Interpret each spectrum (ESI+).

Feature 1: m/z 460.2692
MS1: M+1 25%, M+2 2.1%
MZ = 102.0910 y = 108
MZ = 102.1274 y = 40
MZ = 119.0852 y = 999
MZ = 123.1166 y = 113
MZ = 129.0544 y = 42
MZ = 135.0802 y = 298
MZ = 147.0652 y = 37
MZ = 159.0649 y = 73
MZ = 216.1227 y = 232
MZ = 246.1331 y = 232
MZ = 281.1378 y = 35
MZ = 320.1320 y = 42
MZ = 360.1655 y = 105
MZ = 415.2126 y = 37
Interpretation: Candidate ion formulas, none certain: C26H38NO6+ (85% of fragment height). Assuming C26H38NO6+: fragment formulas: 246.1331 C11H20NO5+, 216.1227 C10H18NO4+, 159.0649 C7H11O4+, 135.0802 C9H11O+, 129.0544 C6H9O3+, 123.1166 C9H15+, 119.0852 C9H11+, 102.1274 C6H16N+, 102.0910 C5H12NO+. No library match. Retention time: 0.7 min. CE 30.

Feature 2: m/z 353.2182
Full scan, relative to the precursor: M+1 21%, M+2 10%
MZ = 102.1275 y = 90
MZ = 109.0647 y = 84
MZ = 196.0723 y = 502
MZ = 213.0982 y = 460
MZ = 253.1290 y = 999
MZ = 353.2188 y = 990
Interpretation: Small ions: 109.0647 C7H9O+, 102.1275 C6H16N+. No confident formula. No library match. Retention time: 0.7 min. CE 30.

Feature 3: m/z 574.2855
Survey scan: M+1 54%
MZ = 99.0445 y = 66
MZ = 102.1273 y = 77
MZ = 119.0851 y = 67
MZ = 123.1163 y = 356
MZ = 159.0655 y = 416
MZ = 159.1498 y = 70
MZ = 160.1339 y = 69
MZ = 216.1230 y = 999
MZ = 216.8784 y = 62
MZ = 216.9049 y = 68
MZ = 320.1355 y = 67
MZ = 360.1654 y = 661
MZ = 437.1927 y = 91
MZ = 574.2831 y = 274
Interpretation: Best ion formula, uncertain: C27H44NO12+. Retention time: 0.7 min. CE 30.
Peak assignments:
  99.0445: C5H7O2+
  102.1273: C6H16N+
  119.0851: C9H11+
  123.1163: C9H15+
  159.0655: C7H11O4+
  216.1230: C10H18NO4+
  360.1654: C16H26NO8+
  574.2831: C27H44NO12+ (precursor)

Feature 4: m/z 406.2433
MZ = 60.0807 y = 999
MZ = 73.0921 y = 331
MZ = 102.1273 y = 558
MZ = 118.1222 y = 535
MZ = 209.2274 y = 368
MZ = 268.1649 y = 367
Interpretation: Best ion formula, uncertain: C19H36NO8+. This scan alone may not settle the call. The spectrum may be mixed. Retention time: 0.7 min. CE 30.
Peak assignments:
  60.0807: C3H10N+
  102.1273: C6H16N+
  118.1222: C6H16NO+

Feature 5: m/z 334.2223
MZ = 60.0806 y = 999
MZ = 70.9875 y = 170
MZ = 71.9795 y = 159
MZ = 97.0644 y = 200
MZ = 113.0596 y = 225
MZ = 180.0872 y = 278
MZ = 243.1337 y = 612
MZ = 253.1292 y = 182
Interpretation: Best ion formula, uncertain: C16H32NO6+. This scan alone may not settle the call. The spectrum may be mixed. Retention time: 0.7 min. CE 30.
Peak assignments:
  60.0806: C3H10N+
  97.0644: C6H9O+
  113.0596: C6H9O2+
  180.0872: C6H14NO5+ (loss of C10H18O)

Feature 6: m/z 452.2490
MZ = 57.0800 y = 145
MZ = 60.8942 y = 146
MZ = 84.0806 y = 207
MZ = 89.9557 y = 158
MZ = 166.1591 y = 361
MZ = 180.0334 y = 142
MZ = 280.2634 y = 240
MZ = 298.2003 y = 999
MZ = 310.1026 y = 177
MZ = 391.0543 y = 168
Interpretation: Small ions: 166.1591 C11H20N+, 84.0806 C5H10N+. Commonly read as 84.0806 (lysine or pipecolate immonium), though other structures fit. Candidate ion formulas, none certain: C20H38NO10+ (52% of fragment height). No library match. The spectrum may be mixed. Retention time: 0.7 min. CE 30.

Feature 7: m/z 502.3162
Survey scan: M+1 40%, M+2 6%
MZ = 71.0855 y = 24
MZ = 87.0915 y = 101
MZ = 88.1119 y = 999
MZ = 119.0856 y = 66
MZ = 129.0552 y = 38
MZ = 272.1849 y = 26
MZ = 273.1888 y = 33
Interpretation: Small ions: 119.0856 C9H11+, 88.1119 C5H14N+, 87.0915 C4H11N2+. No confident formula. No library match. Retention time: 0.7 min. CE 30.

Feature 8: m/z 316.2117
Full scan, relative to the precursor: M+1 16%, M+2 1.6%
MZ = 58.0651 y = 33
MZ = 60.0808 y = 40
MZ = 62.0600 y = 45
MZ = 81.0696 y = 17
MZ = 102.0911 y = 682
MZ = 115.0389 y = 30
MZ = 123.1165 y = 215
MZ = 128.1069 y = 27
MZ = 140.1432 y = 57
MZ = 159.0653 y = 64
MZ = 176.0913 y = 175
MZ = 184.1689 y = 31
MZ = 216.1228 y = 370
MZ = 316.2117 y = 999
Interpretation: Tentatively COC(=O)CCC(=O)OCCN1C(C)(C)CC(O)CC1(C)C (C16H29NO5, [M+H]+). Likely class: Fatty Acyls. Retention time: 0.7 min. CE 30.
Peak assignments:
  58.0651: C3H8N+
  60.0808: C3H10N+
  62.0600: C2H8NO+
  102.0911: C5H12NO+
  115.0389: C5H7O3+
  123.1165: C9H15+ (loss of C7H15NO5)
  140.1432: C9H18N+ (loss of C7H12O5)
  159.0653: C7H11O4+ (loss of C9H19NO)
  176.0913: C7H14NO4+ (loss of C9H16O)
  184.1689: C11H22NO+ (loss of C5H8O4)
  216.1228: C10H18NO4+ (loss of C6H12O)
  316.2117: C16H30NO5+ (precursor)
Chance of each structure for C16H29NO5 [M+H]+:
  COC(=O)CCC(=O)OCCN1C(C)(C)CC(O)CC1(C)C 61%
  C=C(CC(=O)OC)OOCCN1C(C)(C)CC(O)CC1(C)C 7%
  COC(=O)CCC(=O)OCCN1C(C)(C)CCC(O)C1(C)C 5%
  not listed 27%

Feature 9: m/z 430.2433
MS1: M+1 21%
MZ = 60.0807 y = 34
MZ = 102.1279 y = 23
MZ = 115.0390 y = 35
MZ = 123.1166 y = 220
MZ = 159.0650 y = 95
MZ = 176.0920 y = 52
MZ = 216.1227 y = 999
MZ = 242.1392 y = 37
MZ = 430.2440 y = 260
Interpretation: Likely COC(=O)CCC(=O)OCCN1C(C)(C)CC(OC(=O)CCC(=O)OC)CC1(C)C (C21H35NO8, [M+H]+). Likely class: Carboxylic acids and derivatives. Retention time: 0.7 min. CE 30.
Peak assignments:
  123.1166: C9H15+
  159.0650: C7H11O4+ (piece *CCOC(=O)CCC(=O)OC)
  176.0920: C7H14NO4+
  216.1227: C10H18NO4+
  430.2440: C21H36NO8+ (precursor)
Chance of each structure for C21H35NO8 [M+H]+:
  COC(=O)CCC(=O)OCCN1C(C)(C)CC(OC(=O)CCC(=O)OC)CC1(C)C 77%
  not listed 23%

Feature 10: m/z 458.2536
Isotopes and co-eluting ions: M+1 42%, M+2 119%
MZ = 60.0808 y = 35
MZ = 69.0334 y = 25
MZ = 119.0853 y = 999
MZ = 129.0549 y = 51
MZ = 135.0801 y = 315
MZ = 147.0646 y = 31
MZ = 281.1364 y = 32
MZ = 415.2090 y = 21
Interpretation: Small ions: 135.0801 C9H11O+, 119.0853 C9H11+. No confident formula. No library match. Retention time: 0.7 min. CE 30.

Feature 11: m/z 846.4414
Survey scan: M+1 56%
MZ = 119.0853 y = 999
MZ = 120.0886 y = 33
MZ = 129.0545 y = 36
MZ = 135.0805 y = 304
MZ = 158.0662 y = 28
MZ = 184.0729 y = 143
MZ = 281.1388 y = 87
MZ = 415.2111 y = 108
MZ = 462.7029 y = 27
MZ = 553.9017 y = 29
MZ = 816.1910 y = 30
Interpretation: Best ion formula, uncertain: C48H64NO12+. This ion alone may not settle the call. Retention time: 0.7 min. CE 30.
Peak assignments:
  119.0853: C9H11+
  135.0805: C9H11O+
  184.0729: C9H12O4+•
  415.2111: C24H31O6+

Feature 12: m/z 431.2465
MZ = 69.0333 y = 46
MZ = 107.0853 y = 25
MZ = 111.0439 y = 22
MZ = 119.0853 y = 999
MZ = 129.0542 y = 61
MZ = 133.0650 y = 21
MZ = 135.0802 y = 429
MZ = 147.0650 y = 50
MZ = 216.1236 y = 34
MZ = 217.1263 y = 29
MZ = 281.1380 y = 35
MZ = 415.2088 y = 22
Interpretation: Ion formula C21H36NO8+; adduct and structure open. The selected precursor is its M+1 isotope peak. Retention time: 0.7 min. CE 30.

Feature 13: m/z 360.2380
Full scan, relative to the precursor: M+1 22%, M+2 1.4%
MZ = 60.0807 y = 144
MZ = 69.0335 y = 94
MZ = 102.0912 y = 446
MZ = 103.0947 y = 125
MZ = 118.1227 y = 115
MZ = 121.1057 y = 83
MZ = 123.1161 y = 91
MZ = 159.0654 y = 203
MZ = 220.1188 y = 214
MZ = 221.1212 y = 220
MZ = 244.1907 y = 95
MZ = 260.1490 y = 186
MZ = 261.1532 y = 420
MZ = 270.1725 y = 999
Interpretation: Ion formula C18H34NO6+; adduct and structure open. This scan alone may not settle the call. Retention time: 0.7 min. CE 30.

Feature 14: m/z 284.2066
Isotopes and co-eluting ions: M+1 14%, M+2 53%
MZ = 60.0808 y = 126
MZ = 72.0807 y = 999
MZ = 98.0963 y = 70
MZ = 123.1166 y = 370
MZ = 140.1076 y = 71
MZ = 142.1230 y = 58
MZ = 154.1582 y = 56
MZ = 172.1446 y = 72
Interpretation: Ion formula C12H30NO6+; adduct and structure open. Likely class: Organooxygen compounds. This scan alone may not settle the call. Retention time: 0.7 min. CE 30.
Peak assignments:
  123.1166: C9H15+ (loss of C3H15NO6)
  154.1582: C10H20N+ (loss of C2H10O6)

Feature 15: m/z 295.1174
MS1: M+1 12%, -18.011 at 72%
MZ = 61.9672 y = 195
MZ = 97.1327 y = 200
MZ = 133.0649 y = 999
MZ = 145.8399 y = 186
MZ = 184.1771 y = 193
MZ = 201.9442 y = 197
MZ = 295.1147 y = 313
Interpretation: Ion formula C15H19O6+; adduct and structure open. This scan alone may not settle the call. Retention time: 0.7 min. CE 30.
Peak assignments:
  133.0649: C9H9O+ (loss of C6H10O5)
  295.1147: C15H19O6+ (precursor)

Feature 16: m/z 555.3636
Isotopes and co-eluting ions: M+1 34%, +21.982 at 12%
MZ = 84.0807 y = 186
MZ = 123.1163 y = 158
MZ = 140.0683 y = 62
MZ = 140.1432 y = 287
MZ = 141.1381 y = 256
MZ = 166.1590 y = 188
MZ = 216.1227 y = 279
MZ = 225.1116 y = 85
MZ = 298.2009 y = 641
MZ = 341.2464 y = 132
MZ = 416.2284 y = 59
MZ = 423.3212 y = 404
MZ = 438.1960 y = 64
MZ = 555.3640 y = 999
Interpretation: Ion C29H51N2O8+, likely [M+H]+ of C29H50N2O8; structure open. This scan alone may not settle the call. Retention time: 0.7 min. CE 30.
Peak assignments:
  84.0807: C5H10N+
  123.1163: C9H15+
  140.1432: C9H18N+
  141.1381: C8H17N2+
  166.1590: C11H20N+
  216.1227: C10H18NO4+
  225.1116: C12H17O4+
  298.2009: C16H28NO4+
  423.3212: C24H43N2O4+ (loss of C5H8O4)
  555.3640: C29H51N2O8+ (precursor)

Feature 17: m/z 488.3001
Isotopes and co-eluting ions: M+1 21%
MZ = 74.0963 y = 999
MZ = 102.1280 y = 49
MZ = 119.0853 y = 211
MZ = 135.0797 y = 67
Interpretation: Best ion formula, uncertain: C28H42NO6+. This scan alone may not settle the call. Retention time: 0.7 min. CE 30.
Peak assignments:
  74.0963: C4H12N+
  102.1280: C6H16N+
  119.0853: C9H11+
  135.0797: C9H11O+

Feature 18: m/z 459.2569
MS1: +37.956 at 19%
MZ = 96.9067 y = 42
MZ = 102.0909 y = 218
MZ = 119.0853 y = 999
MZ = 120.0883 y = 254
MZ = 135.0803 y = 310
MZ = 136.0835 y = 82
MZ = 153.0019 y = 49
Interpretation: Small ions: 135.0803 C9H11O+, 119.0853 C9H11+, 102.0909 C5H12NO+. No confident formula. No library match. Retention time: 0.7 min. CE 30.

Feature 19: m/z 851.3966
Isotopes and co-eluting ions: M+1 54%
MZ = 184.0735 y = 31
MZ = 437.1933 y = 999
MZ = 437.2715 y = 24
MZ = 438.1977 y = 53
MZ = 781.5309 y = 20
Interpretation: Best ion formula, uncertain: C48H60NaO12+. Retention time: 0.7 min. CE 30.
Peak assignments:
  437.1933: C24H30NaO6+

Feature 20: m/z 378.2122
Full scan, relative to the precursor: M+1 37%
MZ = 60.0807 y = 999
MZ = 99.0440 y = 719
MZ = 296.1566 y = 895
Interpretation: Best ion formula, uncertain: C17H32NO8+. This scan alone may not settle the call. Retention time: 0.7 min. CE 30.
Peak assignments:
  60.0807: C3H10N+
  99.0440: C5H7O2+

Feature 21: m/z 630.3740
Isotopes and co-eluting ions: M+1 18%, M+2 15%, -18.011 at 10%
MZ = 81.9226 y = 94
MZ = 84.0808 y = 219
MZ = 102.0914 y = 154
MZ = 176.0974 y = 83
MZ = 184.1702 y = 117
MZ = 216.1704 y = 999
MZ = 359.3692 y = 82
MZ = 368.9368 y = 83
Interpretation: Small ions: 102.0914 C5H12NO+, 84.0808 C5H10N+. Commonly read as 84.0808 (lysine or pipecolate immonium), though other structures fit. Candidate ion formulas, none certain: C34H52N3O8+ (55% of fragment height). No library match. Retention time: 0.7 min. CE 30.

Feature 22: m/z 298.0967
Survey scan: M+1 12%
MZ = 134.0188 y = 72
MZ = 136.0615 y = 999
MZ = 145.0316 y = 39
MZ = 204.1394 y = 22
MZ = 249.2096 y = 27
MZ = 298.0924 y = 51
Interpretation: Tentatively 5'-methylthioadenosine, CSCC1OC(n2cnc3c(N)ncnc32)C(O)C1O or a related isomer (C11H15N5O3S, [M+H]+). Retention time: 0.8 min. CE 30.
Peak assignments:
  136.0615: C5H6N5+ (loss of C6H10O3S)
Chance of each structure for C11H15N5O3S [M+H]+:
  5'-methylthioadenosine, CSCC1OC(n2cnc3c(N)ncnc32)C(O)C1O 34%
  not listed 66%

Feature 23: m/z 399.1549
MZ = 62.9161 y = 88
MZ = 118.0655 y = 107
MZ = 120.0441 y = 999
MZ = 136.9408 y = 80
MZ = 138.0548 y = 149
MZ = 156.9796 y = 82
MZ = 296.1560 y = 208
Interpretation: Tentatively Nc1ccccc1C(=O)OCC1OC(n2ccc3ccccc32)C(O)C(O)C1O (C21H22N2O6, [M+H]+). This scan alone may not settle the call. The spectrum may be mixed. Retention time: 0.8 min. CE 30.
Peak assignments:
  118.0655: C8H8N+
  120.0441: C7H6NO+
  138.0548: C7H8NO2+
Chance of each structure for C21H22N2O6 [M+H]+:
  Nc1ccccc1C(=O)OCC1OC(n2ccc3ccccc32)C(O)C(O)C1O 60%
  not listed 40%

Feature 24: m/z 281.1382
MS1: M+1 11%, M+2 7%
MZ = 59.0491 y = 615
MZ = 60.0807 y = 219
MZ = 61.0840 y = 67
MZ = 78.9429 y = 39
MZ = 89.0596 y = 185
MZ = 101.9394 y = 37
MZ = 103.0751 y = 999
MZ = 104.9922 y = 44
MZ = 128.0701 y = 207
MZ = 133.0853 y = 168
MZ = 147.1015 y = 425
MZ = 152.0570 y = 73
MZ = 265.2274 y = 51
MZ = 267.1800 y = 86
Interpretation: Best ion formula, uncertain: C15H21O5+. This scan alone may not settle the call. Retention time: 0.8 min. CE 30.
Peak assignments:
  59.0491: C3H7O+
  89.0596: C4H9O2+ (loss of C11H12O3)
  103.0751: C5H11O2+ (loss of C10H10O3)
  133.0853: C6H13O3+ (loss of C9H8O2)
  147.1015: C7H15O3+ (loss of C8H6O2)

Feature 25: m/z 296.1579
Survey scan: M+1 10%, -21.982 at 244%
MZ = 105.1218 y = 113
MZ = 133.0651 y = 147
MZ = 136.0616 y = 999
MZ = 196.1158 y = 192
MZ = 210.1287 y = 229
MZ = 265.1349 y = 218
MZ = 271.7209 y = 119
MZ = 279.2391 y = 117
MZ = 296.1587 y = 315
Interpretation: Best ion formula, uncertain: C12H23N3NaO4+. This ion alone may not settle the call. Retention time: 0.8 min. CE 30.

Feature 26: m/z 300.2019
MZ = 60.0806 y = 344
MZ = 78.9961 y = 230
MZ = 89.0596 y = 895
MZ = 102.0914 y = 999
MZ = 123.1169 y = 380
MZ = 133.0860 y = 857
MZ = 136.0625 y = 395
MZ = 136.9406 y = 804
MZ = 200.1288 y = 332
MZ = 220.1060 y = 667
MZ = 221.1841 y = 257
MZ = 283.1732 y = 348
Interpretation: Ion formula C12H30NO7+; adduct and structure open. Likely class: Organooxygen compounds. This scan alone may not settle the call. The spectrum may be mixed. Retention time: 0.8 min. CE 30.
Peak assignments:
  89.0596: C4H9O2+
  123.1169: C9H15+ (loss of C3H15NO7)
  133.0860: C6H13O3+ (loss of C6H17NO4)

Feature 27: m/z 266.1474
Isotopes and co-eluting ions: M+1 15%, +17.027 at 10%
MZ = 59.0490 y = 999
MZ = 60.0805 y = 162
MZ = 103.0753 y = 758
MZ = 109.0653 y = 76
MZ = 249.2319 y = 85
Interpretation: Small ions: 103.0753 C5H11O2+, 60.0805 C3H10N+, 59.0490 C3H7O+. No confident formula. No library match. Retention time: 0.8 min. CE 30.

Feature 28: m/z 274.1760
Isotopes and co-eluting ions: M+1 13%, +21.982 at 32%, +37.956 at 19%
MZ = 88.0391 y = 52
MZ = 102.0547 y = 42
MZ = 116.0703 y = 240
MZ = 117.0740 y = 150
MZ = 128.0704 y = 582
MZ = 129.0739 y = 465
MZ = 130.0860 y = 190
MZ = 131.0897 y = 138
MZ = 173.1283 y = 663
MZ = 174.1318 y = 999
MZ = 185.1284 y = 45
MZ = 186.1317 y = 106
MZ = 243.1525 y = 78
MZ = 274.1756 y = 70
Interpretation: Best ion formula, uncertain: C12H24N3O4+. This scan alone may not settle the call. Retention time: 0.8 min. CE 30.

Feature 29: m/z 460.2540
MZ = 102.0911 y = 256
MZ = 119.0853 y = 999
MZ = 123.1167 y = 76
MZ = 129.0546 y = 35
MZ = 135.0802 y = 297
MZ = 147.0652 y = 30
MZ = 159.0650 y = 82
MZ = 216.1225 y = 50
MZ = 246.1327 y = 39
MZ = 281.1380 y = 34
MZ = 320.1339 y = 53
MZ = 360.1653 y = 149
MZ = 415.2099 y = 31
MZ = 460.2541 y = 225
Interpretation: Candidate ion formulas, none certain: C22H38NO9+ (90% of fragment height). Assuming C22H38NO9+: peaks explained: 360.1653 C16H26NO8+, 320.1339 C13H22NO8+, 216.1225 C10H18NO4+, 159.0650 C7H11O4+, 135.0802 C9H11O+, 123.1167 C9H15+, 119.0853 C9H11+. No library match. The spectrum may be mixed. Retention time: 0.8 min. CE 30.

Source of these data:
Sample origin: Caenorhabditis elegans
MS platform: Thermo Orbitrap ID-X Tribrid
Material: whole worms (day 1 adults)
Genotype: wild type
Medium: NGM plates with OP50, 51 mM NaCl
Method: positive mode lipidomics, C18
Time: day 1 adult
Sample: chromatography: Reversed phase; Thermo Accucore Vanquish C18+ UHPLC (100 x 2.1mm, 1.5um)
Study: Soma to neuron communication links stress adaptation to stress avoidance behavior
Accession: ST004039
